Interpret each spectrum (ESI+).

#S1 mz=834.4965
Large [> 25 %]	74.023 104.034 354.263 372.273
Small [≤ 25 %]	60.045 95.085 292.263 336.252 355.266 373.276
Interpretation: Low-mass fragments fit 104.034 C3H6NO3+, 95.085 C7H11+, 74.023 C2H4NO2+, 60.045 C2H6NO+. Formula: undetermined. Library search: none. RT = 5.0 min

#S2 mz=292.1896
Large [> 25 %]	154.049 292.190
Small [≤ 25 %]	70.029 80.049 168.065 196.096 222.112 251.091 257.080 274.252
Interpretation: Tentative composition C17H26NO3+. Estimated probability 0.86. RT = 5.0 min.
Assigned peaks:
  m/z 292.190 precursor
  m/z 222.112 C12H16NO3+ loss of C5H10
  m/z 196.096 C10H14NO3+ loss of C7H12
  m/z 168.065 C8H10NO3+
  m/z 154.049 C7H8NO3+
  m/z 80.049 C5H6N+
  m/z 70.029 C3H4NO+

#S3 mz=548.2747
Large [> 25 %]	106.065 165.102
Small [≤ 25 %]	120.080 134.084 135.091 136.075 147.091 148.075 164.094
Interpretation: Low-mass fragments fit 165.102 C9H13N2O+, 147.091 C9H11N2+, 135.091 C8H11N2+, 120.080 C8H10N+, 106.065 C7H8N+. Candidate ion formulas, none certain: C31H38N3O6+ 0.27. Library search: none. RT = 5.1 min

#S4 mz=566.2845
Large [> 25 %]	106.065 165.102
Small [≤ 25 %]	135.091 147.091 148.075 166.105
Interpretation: Candidate ion formulas, none certain: C31H40N3O7+ 0.67. If right, neutral C31H39N3O7, [M+H]+. Assuming C31H40N3O7+: main product ions: 165.102 C9H13N2O+, 148.075 C9H10NO+, 147.091 C9H11N2+, 135.091 C8H11N2+, 106.065 C7H8N+. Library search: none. RT = 5.1 min

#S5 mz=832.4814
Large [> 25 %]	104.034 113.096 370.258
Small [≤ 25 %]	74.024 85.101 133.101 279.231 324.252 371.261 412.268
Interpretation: Low-mass fragments fit 133.101 C10H13+, 113.096 C7H13O+, 104.034 C3H6NO3+, 85.101 C6H13+, 74.024 C2H4NO2+. Formula: undetermined. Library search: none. RT = 5.1 min

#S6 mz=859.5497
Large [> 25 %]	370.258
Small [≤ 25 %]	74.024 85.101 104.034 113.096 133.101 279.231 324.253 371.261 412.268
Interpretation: C44H79N2O14+; most likely C22H39NO7 as [2M+H]+. No structure assigned. Another ion of the same compound would help confirm this. Estimated probability 0.85. RT = 5.1 min.
Assigned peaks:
  m/z 412.268 C22H38NO6+
  m/z 370.258 C20H36NO5+
  m/z 324.253 C19H34NO3+
  m/z 279.231 C18H31O2+
  m/z 133.101 C10H13+
  m/z 113.096 C7H13O+
  m/z 104.034 C3H6NO3+
  m/z 85.101 C6H13+
  m/z 74.024 C2H4NO2+

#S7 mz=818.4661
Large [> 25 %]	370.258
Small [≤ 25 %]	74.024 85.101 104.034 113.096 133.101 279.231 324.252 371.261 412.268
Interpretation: Low-mass fragments fit 133.101 C10H13+, 113.096 C7H13O+, 104.034 C3H6NO3+, 85.101 C6H13+, 74.024 C2H4NO2+. Formula: undetermined. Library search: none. RT = 5.1 min

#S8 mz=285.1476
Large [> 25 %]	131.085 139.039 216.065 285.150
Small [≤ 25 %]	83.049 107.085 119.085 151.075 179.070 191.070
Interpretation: Low-mass fragments fit 139.039 C7H7O3+, 131.085 C10H11+, 119.085 C9H11+, 107.085 C8H11+, 83.049 C5H7O+. Formula: undetermined. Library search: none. RT = 5.1 min

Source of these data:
Organism listed for the study: Alternaria
Acquired on: Q Exactive
Study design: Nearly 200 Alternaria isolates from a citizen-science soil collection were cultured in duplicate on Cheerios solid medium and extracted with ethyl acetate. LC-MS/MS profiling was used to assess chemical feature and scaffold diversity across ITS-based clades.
Time: 3 weeks
Material: fungal culture extract
Extract: ethyl acetate
Method: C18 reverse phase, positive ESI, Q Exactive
Dataset: Chemical and Genetic Fungal Diversity
Keywords: LCMS, ALTERNARIA
MassIVE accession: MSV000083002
